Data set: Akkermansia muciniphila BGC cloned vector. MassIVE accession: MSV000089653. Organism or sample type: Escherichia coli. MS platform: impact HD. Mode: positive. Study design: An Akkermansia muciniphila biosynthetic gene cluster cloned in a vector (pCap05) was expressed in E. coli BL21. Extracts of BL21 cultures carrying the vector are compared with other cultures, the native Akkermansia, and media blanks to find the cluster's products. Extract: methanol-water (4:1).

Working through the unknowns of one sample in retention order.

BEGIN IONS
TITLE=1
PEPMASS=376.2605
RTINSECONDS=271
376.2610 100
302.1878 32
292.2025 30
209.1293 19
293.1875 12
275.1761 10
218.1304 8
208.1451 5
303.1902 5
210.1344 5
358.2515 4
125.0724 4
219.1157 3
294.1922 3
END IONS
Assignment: Likely CC(C)(C)C(=O)Nc1cc(NC(=O)C(C)(C)C)cc(NC(=O)C(C)(C)C)c1 (C21H33N3O3, [M+H]+). Class: Benzene and substituted derivatives.
Annotated peaks: m/z 125.0724 C6H9N2O+; m/z 208.1451 C11H18N3O+; m/z 209.1293 C11H17N2O2+; m/z 218.1304 C12H16N3O+; m/z 219.1157 C12H15N2O2+; m/z 275.1761 C16H23N2O2+ (*c1cc(NC(=O)C(C)(C)C)cc(NC(=O)C(C)(C)C)c1); m/z 292.2025 C16H26N3O2+ (*Nc1cc(NC(=O)C(C)(C)C)cc(NC(=O)C(C)(C)C)c1); m/z 293.1875 C16H25N2O3+; m/z 302.1878 C17H24N3O2+; m/z 358.2515 C21H32N3O2+; m/z 376.2610 precursor
Possible structures for C21H33N3O3 [M+H]+ (probability): CC(C)(C)C(=O)Nc1cc(NC(=O)C(C)(C)C)cc(NC(=O)C(C)(C)C)c1: 0.71; none of these: 0.29

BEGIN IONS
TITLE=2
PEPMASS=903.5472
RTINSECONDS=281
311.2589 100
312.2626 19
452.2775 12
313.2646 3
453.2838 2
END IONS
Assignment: Best ion formula, uncertain: C42H85N2O14P2+. Class: Glycerophospholipids.
Annotated peaks: m/z 311.2589 C19H35O3+

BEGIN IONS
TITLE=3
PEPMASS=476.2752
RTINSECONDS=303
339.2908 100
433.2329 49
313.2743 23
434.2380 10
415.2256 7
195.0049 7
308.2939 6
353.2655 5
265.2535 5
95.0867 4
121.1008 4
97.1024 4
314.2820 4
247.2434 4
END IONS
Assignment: Best ion formula, uncertain: C21H44NNaO7P+. Class: Glycerophospholipids.
Annotated peaks: m/z 95.0867 C7H11+; m/z 97.1024 C7H13+; m/z 313.2743 C19H37O3+; m/z 339.2908 C19H40NaO3+; m/z 353.2655 C19H38NaO4+; m/z 415.2256 C19H37NaO6P+; m/z 433.2329 C19H39NaO7P+

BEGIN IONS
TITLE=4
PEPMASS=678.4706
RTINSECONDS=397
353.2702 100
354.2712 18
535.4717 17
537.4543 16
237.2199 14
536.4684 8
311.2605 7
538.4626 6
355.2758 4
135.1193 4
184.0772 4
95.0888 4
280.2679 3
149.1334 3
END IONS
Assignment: Best ion formula, uncertain: C35H69NO9P+. A better scan would help confirm this.
Annotated peaks: m/z 135.1193 C10H15+; m/z 311.2605 C19H35O3+; m/z 353.2702 C21H37O4+; m/z 536.4684 C33H62NO4+; m/z 537.4543 C33H61O5+; m/z 538.4626 C29H65NO5P+

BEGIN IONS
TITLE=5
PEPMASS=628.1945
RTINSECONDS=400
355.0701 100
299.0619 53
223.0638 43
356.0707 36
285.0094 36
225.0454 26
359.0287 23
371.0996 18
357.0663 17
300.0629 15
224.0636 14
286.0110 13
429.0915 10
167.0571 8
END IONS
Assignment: Likely siloxane background ion.

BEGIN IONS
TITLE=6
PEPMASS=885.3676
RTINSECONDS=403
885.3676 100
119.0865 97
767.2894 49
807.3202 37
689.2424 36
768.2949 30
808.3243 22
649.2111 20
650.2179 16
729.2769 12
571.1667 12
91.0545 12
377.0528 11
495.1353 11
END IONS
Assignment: Tentatively CC(C)(c1ccccc1)c1ccc(OP2(=O)OCC3(CO2)COP(=O)(Oc2ccc(C(C)(C)c4ccccc4)cc2C(C)(C)c2ccccc2)OC3)c(C(C)(C)c2ccccc2)c1 (C53H58O8P2, [M+H]+).
Annotated peaks: m/z 91.0545 C7H7+; m/z 119.0865 C9H11+; m/z 729.2769 C41H47O8P2+; m/z 807.3202 C47H53O8P2+; m/z 885.3676 precursor
Possible structures for C53H58O8P2 [M+H]+ (probability): CC(C)(c1ccccc1)c1ccc(OP2(=O)OCC3(CO2)COP(=O)(Oc2ccc(C(C)(C)c4ccccc4)cc2C(C)(C)c2ccccc2)OC3)c(C(C)(C)c2ccccc2)c1: 0.55; none of these: 0.45

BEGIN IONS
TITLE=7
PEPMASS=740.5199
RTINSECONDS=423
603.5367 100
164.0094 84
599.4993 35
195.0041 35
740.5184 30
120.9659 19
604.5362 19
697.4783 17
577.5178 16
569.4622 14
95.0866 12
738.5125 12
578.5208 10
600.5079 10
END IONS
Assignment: A weak lead: PE 34:1, C39H76NO8P, [M+Na]+.
Annotated peaks: m/z 95.0866 C7H11+; m/z 164.0094 C2H8NNaO4P+; m/z 195.0041 C3H9NaO6P+; m/z 603.5367 C37H72NaO4+; m/z 697.4783 C37H71NaO8P+

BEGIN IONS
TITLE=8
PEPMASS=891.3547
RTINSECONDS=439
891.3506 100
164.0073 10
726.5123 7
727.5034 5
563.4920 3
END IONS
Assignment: Best ion formula, uncertain: C53H58NaO7P2+. This ion alone may not settle the call.

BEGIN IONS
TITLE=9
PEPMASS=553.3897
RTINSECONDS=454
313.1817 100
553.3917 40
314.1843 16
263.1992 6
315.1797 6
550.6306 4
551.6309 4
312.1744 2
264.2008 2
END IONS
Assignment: C30H58NaO5S+; most likely C30H58O5S as [M+Na]+. No structure assigned.
Annotated peaks: m/z 263.1992 C15H28NaO2+; m/z 313.1817 C15H30NaO3S+; m/z 553.3917 precursor
Possible structures for C30H58O5S [M+Na]+ (probability): Didodecyl 3,3'-sulphinylbispropionate, CCCCCCCCCCCCOC(=O)CC[S+]([O-])CCC(=O)OCCCCCCCCCCCC: 0.37; none of these: 0.63

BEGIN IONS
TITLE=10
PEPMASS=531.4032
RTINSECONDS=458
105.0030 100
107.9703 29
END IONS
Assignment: Best ion formula, uncertain: C30H59O5S+. A better scan would help confirm this.

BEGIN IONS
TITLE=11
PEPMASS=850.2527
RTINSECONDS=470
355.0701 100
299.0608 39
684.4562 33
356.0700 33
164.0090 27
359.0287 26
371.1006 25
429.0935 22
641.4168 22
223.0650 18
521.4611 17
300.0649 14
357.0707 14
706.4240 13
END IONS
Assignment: Likely siloxane background ion. A better scan would help confirm this.

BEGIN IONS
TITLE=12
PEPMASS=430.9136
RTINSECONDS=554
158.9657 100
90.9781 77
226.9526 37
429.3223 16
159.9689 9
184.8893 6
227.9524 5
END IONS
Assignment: Likely inorganic or metal-containing ion.

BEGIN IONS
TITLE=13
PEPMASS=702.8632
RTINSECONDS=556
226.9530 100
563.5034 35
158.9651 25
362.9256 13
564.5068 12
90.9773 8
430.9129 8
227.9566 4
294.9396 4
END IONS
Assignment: Reads as salt cluster ion (C7H14O21P2Na9+). A better scan would help confirm this.

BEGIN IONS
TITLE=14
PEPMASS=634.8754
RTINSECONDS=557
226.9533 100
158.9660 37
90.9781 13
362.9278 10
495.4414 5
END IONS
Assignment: Likely inorganic or metal-containing ion.
